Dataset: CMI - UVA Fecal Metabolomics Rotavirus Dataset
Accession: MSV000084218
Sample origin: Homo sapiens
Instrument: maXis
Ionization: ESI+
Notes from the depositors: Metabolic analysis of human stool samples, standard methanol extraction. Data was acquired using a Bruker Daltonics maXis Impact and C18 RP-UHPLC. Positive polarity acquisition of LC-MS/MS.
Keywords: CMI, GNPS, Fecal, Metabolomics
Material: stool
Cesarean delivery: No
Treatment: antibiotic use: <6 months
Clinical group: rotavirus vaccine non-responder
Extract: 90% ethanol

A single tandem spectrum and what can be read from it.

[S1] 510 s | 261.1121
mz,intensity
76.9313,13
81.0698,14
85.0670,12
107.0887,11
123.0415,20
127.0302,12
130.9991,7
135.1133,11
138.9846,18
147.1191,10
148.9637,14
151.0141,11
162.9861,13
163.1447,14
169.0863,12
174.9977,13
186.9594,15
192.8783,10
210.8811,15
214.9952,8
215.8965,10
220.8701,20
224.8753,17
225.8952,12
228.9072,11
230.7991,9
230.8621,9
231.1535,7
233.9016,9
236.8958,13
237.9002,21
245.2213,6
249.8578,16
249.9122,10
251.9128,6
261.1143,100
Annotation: Low-mass fragments fit 163.1447 C7H19N2O2+, 135.1133 C5H15N2O2+, 81.0698 C6H9+.
